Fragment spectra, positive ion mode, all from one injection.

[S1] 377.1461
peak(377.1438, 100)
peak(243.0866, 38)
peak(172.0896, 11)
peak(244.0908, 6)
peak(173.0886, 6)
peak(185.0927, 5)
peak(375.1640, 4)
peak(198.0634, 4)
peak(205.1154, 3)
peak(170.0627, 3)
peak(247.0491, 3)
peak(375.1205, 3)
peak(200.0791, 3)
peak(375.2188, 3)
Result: Tentatively Riboflavin, Cc1cc2nc3c(=O)[nH]c(=O)nc-3n(CC(O)C(O)C(O)CO)c2cc1C (C17H20N4O6, [M+H]+). Likely class: Pteridines and derivatives. It comes off at 2.0 min.
Candidates for C17H20N4O6 [M+H]+, with the chance of each: Riboflavin, Cc1cc2nc3c(=O)[nH]c(=O)nc-3n(CC(O)C(O)C(O)CO)c2cc1C: 0.59; Cc1ccc2c(nc3c(=O)[nH]c(=O)nc-3n2CC(O)C(O)C(O)CO)c1C: 0.12; other: 0.29
Peak assignments: 185.0927 C8H13N2O3+; 377.1438 precursor

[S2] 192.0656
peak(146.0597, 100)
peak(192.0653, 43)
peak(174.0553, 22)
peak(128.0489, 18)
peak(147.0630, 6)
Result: Tentatively (2-oxo-2,3-dihydro-1H-indol-3-yl)acetic acid, O=C(O)CC1C(O)=Nc2ccccc21 (C10H9NO3, [M+H]+). A better scan would help confirm this. It comes off at 2.0 min.
Candidates for C10H9NO3 [M+H]+, with the chance of each: (2-oxo-2,3-dihydro-1H-indol-3-yl)acetic acid, O=C(O)CC1C(O)=Nc2ccccc21: 0.57; 5-hydroxyindole-3-acetic acid, O=C(O)Cc1c[nH]c2ccc(O)cc12: 0.04; other: 0.39
Peak assignments: 128.0489 C9H6N+; 146.0597 C9H8NO+; 174.0553 C10H8NO2+; 192.0653 precursor

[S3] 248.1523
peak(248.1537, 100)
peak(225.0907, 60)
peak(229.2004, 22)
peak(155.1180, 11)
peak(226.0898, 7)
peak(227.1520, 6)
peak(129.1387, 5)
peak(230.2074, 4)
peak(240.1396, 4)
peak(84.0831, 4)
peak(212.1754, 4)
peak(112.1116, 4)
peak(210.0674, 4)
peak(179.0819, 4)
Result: Small ions: 129.1387 C7H17N2+, 112.1116 C7H14N+. Formula: undetermined. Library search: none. It comes off at 2.0 min.

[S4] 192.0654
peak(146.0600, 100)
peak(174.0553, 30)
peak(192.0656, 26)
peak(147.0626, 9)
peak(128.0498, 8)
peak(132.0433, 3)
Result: Likely (2-oxo-2,3-dihydro-1H-indol-3-yl)acetic acid, O=C(O)CC1C(O)=Nc2ccccc21 (C10H9NO3, [M+H]+). Likely class: Indoles and derivatives. It comes off at 2.0 min.
Candidates for C10H9NO3 [M+H]+, with the chance of each: (2-oxo-2,3-dihydro-1H-indol-3-yl)acetic acid, O=C(O)CC1C(O)=Nc2ccccc21: 0.78; 4-hydroxy-1,2-dihydroquinoline-2-carboxylic acid, O=C(O)C1C=C(O)c2ccccc2N1: 0.03; other: 0.19
Peak assignments: 128.0498 C9H6N+; 146.0600 C9H8NO+; 174.0553 C10H8NO2+; 192.0656 precursor

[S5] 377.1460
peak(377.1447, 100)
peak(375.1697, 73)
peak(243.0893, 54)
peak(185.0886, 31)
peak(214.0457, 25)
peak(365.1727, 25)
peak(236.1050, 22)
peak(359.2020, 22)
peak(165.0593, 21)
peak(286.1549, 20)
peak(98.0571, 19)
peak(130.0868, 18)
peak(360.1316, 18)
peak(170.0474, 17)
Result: Composition C17H21N4O6+; not identified further. A better scan would help confirm this. It comes off at 2.0 min.

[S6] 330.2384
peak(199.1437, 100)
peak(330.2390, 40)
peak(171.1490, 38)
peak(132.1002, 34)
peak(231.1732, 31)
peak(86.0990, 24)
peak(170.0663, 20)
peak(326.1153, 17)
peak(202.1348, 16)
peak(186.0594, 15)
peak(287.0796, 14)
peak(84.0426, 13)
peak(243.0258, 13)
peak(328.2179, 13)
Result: Best ion formula, uncertain: C16H32N3O4+. It comes off at 2.1 min.

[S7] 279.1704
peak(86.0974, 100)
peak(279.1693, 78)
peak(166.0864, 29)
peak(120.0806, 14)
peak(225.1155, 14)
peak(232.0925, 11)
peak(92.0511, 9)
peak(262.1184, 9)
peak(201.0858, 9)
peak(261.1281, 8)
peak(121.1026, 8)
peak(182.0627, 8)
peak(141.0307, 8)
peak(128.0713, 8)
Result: [M+H]+ of C15H22N2O3; a weak lead is H-Ile-Phe, CCC(C)C(N)C(=O)NC(Cc1ccccc1)C(=O)O or something close to it. Likely class: Carboxylic acids and derivatives. It comes off at 2.1 min.
Candidates for C15H22N2O3 [M+H]+, with the chance of each: H-Ile-Phe, CCC(C)C(N)C(=O)NC(Cc1ccccc1)C(=O)O: 0.41; H-Leu-Phe-OH, CC(C)CC(N)C(=O)NC(Cc1ccccc1)C(=O)O: 0.09; other: 0.50
Peak assignments: 86.0974 C5H12N+; 120.0806 C8H10N+; 128.0713 C6H10NO2+; 166.0864 C9H12NO2+; 279.1693 precursor

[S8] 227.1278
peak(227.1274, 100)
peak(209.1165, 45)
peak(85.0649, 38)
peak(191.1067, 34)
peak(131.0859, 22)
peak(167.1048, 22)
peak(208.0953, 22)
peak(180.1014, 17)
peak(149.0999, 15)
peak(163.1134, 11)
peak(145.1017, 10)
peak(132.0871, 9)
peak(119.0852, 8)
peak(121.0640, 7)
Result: [M+H]+ of C12H18O4; a weak lead is 12-hydroxyjasmonic acid, O=C(O)CC1CCC(=O)C1CC=CCCO or something close to it. It comes off at 2.2 min.
Candidates for C12H18O4 [M+H]+, with the chance of each: 12-hydroxyjasmonic acid, O=C(O)CC1CCC(=O)C1CC=CCCO: 0.44; 4'-hydroxyjasmonic acid, CC(O)C=CCC1C(=O)CCC1CC(=O)O: 0.03; other: 0.53
Peak assignments: 85.0649 C5H9O+; 119.0852 C9H11+; 121.0640 C8H9O+; 131.0859 C10H11+; 145.1017 C11H13+; 191.1067 C12H15O2+; 209.1165 C12H17O3+; 227.1274 precursor

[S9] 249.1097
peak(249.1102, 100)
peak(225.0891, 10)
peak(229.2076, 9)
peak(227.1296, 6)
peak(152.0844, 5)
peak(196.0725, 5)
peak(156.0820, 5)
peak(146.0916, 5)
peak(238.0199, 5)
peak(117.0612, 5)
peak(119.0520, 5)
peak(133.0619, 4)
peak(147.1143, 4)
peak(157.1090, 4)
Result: Composition C12H18NaO4+; not identified further. This ion alone may not settle the call. It comes off at 2.2 min.

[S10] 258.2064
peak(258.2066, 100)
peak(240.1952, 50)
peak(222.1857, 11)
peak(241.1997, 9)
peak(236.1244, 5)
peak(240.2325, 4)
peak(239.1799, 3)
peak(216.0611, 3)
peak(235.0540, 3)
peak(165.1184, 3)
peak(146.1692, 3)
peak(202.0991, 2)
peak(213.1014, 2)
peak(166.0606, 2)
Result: Ion C14H28NO3+, likely [M+H]+ of C14H27NO3; structure open. It comes off at 2.2 min.
Peak assignments: 222.1857 C14H24NO+; 240.1952 C14H26NO2+; 258.2066 precursor

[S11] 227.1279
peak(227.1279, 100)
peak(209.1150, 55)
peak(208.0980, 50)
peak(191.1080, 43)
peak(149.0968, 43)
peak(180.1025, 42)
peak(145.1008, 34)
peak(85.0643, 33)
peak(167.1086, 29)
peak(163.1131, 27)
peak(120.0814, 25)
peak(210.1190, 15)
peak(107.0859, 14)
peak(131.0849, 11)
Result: Small ions: 149.0968 C10H13O+, 120.0814 C8H10N+, 107.0859 C8H11+. Formula: undetermined. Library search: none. It comes off at 2.2 min.

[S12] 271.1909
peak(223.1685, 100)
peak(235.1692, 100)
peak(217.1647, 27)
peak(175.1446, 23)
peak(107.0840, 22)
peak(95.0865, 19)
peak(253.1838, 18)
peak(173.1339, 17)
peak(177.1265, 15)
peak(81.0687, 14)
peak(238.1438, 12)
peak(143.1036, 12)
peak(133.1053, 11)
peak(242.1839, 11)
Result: Ion C15H27O4+, likely [M+H]+ of C15H26O4; structure open. It comes off at 2.2 min.
Peak assignments: 81.0687 C6H9+; 95.0865 C7H11+; 107.0840 C8H11+; 177.1265 C12H17O+; 223.1685 C14H23O2+; 235.1692 C15H23O2+

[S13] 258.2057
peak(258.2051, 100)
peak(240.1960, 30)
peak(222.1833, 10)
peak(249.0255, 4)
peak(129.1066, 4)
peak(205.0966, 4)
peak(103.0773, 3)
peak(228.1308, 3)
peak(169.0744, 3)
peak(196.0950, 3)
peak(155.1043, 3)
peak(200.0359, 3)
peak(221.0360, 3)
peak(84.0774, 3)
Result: Ion C14H28NO3+, likely [M+H]+ of C14H27NO3; structure open. It comes off at 2.2 min.
Peak assignments: 222.1833 C14H24NO+; 240.1960 C14H26NO2+; 258.2051 precursor

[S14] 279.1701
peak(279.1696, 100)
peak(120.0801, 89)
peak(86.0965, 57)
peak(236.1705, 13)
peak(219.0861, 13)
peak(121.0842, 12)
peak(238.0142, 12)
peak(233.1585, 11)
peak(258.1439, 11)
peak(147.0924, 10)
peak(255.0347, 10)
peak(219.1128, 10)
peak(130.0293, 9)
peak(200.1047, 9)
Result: Ion C15H23N2O3+, likely [M+H]+ of C15H22N2O3; structure open. Likely class: Carboxylic acids and derivatives. It comes off at 2.3 min.
Peak assignments: 86.0965 C5H12N+; 120.0801 C8H10N+; 147.0924 C9H11N2+; 219.1128 C12H15N2O2+; 279.1696 precursor

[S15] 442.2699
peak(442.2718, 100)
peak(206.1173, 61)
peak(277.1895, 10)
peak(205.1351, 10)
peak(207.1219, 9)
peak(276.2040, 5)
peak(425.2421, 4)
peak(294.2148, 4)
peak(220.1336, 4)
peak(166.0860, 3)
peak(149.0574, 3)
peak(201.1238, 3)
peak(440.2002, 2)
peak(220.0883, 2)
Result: Ion C25H36N3O4+, likely [M+H]+ of C25H35N3O4; structure open. Likely class: Phenols. It comes off at 2.3 min.
Candidates for C25H35N3O4 [M+H]+, with the chance of each: NCCCCN(CCCNC(=O)CCc1ccc(O)cc1)C(=O)CCc1ccc(O)cc1 (in silico): 0.13; O=C(CCc1ccc(O)cc1)NCCCCNCCCNC(=O)CCc1ccc(O)cc1 (in silico): 0.05; other: 0.82
Peak assignments: 166.0860 C9H12NO2+; 201.1238 C9H17N2O3+; 206.1173 C12H16NO2+; 220.1336 C13H18NO2+; 277.1895 C16H25N2O2+; 294.2148 C16H28N3O2+; 425.2421 C25H33N2O4+; 442.2718 precursor

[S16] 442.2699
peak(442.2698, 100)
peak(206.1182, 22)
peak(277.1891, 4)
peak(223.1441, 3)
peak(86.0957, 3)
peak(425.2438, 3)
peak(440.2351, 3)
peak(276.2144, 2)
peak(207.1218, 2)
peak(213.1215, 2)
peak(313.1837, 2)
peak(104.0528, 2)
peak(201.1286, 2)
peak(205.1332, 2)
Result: Best ion formula, uncertain: C25H36N3O4+. It comes off at 2.3 min.
Peak assignments: 86.0957 C5H12N+; 201.1286 C14H17O+; 205.1332 C12H17N2O+; 206.1182 C12H16NO2+; 213.1215 C10H17N2O3+; 223.1441 C12H19N2O2+; 276.2144 C14H30NO4+; 277.1891 C16H25N2O2+; 425.2438 C25H33N2O4+; 442.2698 precursor

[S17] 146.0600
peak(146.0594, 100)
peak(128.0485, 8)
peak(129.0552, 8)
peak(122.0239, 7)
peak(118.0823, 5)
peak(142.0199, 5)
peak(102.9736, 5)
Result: Composition C9H8NO+; not identified further. It comes off at 2.3 min.

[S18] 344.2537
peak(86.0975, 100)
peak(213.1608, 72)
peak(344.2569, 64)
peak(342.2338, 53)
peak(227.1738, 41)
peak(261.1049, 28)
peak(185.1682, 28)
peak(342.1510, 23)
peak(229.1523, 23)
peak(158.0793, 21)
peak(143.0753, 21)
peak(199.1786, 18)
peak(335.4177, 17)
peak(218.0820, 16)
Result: Best ion formula, uncertain: C17H34N3O4+. A better scan would help confirm this. Some main peaks are unassigned, so the spectrum may be mixed. It comes off at 2.3 min.

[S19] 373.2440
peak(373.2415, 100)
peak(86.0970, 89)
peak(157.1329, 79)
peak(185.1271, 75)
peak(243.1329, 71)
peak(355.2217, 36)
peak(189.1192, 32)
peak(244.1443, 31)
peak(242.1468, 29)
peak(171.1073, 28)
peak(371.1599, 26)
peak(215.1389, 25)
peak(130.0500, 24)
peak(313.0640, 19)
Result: Best ion formula, uncertain: C17H33N4O5+. It comes off at 2.3 min.
Peak assignments: 86.0970 C5H12N+; 130.0500 C5H8NO3+; 157.1329 C8H17N2O+; 185.1271 C9H17N2O2+; 215.1389 C10H19N2O3+; 243.1329 C11H19N2O4+; 244.1443 C14H18N3O+; 373.2415 precursor

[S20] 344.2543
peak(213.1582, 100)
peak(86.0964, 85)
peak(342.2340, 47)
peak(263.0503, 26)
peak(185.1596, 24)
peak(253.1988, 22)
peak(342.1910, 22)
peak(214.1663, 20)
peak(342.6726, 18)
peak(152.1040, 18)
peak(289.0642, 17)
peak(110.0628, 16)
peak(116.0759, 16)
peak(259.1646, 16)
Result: Best ion formula, uncertain: C17H34N3O4+. A better scan would help confirm this. Some main peaks are unassigned, so the spectrum may be mixed. It comes off at 2.4 min.

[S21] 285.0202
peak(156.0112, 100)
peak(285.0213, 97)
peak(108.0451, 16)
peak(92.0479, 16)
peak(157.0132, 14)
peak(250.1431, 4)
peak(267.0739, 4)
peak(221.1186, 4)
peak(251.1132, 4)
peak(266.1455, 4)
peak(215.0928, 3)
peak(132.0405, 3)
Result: Likely Sulfachloropyridazine, Nc1ccc(S(=O)(=O)Nc2ccc(Cl)nn2)cc1 (C10H9ClN4O2S, [M+H]+). Likely class: Benzene and substituted derivatives. A better scan would help confirm this. It comes off at 2.4 min.
Candidates for C10H9ClN4O2S [M+H]+, with the chance of each: Sulfachloropyridazine, Nc1ccc(S(=O)(=O)Nc2ccc(Cl)nn2)cc1: 0.74; Sulfaclozine, Nc1ccc(S(=O)(=O)Nc2cncc(Cl)n2)cc1: 0.10; other: 0.16
Peak assignments: 108.0451 C6H6NO+; 156.0112 C6H6NO2S+; 285.0213 precursor

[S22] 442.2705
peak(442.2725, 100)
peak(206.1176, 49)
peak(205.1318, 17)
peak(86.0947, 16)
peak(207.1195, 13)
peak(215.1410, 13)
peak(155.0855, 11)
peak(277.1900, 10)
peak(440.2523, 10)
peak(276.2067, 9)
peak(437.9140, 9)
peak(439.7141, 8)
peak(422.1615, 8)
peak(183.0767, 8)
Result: Best ion formula, uncertain: C25H36N3O4+. A better scan would help confirm this. It comes off at 2.4 min.

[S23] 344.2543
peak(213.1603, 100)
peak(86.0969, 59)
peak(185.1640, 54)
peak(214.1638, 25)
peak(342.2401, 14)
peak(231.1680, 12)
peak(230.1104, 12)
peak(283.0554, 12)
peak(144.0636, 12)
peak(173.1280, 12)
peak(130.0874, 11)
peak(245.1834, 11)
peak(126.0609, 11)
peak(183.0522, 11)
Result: Best ion formula, uncertain: C17H34N3O4+. It comes off at 2.4 min.
Peak assignments: 86.0969 C5H12N+; 173.1280 C8H17N2O2+; 185.1640 C10H21N2O+; 213.1603 C11H21N2O2+; 231.1680 C11H23N2O3+; 245.1834 C12H25N2O3+

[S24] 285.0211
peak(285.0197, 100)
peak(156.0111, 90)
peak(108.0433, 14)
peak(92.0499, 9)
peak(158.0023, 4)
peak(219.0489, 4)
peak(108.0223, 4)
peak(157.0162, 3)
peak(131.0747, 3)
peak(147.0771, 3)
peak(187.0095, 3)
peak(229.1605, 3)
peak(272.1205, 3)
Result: Likely Sulfachloropyridazine, Nc1ccc(S(=O)(=O)Nc2ccc(Cl)nn2)cc1 (C10H9ClN4O2S, [M+H]+). Likely class: Benzene and substituted derivatives. It comes off at 2.4 min.
Candidates for C10H9ClN4O2S [M+H]+, with the chance of each: Sulfachloropyridazine, Nc1ccc(S(=O)(=O)Nc2ccc(Cl)nn2)cc1: 0.75; Sulfaclozine, Nc1ccc(S(=O)(=O)Nc2cncc(Cl)n2)cc1: 0.11; other: 0.14
Peak assignments: 92.0499 C6H6N+; 108.0433 C6H6NO+; 156.0111 C6H6NO2S+; 158.0023 C4H4N3O2S+; 285.0197 precursor

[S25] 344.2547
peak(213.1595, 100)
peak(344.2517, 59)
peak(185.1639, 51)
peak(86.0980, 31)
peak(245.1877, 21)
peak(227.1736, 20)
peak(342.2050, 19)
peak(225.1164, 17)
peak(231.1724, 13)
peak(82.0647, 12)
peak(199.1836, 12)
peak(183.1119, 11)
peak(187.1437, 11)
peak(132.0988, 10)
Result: Ion C17H34N3O4+, likely [M+H]+ of C17H33N3O4; structure open. A better scan would help confirm this. It comes off at 2.4 min.
Candidates for C17H33N3O4 [M+H]+, with the chance of each: Ile-Val-Ile, CCC(C)C(N)C(=O)NC(C(=O)NC(C(=O)O)C(C)CC)C(C)C: 0.17; Leu-Val-Ile, CCC(C)C(NC(=O)C(NC(=O)C(N)CC(C)C)C(C)C)C(=O)O: 0.06; Ile-Val-Leu, CCC(C)C(N)C(=O)NC(C(=O)NC(CC(C)C)C(=O)O)C(C)C: 0.05; Leu-Val-Leu, CC(C)CC(N)C(=O)NC(C(=O)NC(CC(C)C)C(=O)O)C(C)C: 0.04; other: 0.68
Peak assignments: 82.0647 C5H8N+; 183.1119 C9H15N2O2+; 185.1639 C10H21N2O+; 187.1437 C9H19N2O2+; 213.1595 C11H21N2O2+; 227.1736 C12H23N2O2+; 344.2517 precursor

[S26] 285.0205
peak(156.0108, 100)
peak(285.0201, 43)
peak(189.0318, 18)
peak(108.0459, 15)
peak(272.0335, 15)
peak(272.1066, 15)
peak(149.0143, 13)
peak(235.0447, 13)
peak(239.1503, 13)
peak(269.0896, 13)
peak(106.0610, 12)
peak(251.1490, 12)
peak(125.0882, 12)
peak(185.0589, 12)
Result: Tentatively Sulfachloropyridazine, Nc1ccc(S(=O)(=O)Nc2ccc(Cl)nn2)cc1 (C10H9ClN4O2S, [M+H]+). It comes off at 2.5 min.

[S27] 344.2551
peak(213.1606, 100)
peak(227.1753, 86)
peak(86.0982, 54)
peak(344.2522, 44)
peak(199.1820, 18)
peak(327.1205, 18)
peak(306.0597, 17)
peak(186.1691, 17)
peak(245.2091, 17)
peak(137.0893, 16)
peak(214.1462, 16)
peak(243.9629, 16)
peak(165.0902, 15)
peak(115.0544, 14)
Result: Best ion formula, uncertain: C17H34N3O4+. A better scan would help confirm this. It comes off at 2.5 min.

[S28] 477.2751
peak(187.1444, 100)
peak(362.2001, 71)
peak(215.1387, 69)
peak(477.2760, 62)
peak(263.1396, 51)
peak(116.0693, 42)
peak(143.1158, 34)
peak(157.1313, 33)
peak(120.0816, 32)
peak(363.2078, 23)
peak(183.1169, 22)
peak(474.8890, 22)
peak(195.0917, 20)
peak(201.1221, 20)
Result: Small ions: 120.0816 C8H10N+, 116.0693 C5H10NO2+. Formula: undetermined. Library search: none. It comes off at 2.7 min.

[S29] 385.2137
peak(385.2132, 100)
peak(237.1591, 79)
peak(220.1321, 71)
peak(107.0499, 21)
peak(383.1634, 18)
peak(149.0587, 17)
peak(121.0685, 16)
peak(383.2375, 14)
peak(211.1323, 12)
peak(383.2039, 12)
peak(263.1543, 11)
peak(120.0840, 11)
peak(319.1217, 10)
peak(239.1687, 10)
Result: Best ion formula, uncertain: C22H29N2O4+. It comes off at 3.0 min.
Peak assignments: 107.0499 C7H7O+; 149.0587 C9H9O2+; 211.1323 C12H19O3+; 220.1321 C13H18NO2+; 237.1591 C13H21N2O2+; 263.1543 C18H19N2+; 385.2132 precursor

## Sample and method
Organism or sample type: Mus musculus
Mass spectrometer: maXis
Study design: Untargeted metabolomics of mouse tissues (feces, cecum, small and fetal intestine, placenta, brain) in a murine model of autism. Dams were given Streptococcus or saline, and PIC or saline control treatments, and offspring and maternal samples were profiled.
Material: cecum
Title: CalTech murine model autism study
Tags: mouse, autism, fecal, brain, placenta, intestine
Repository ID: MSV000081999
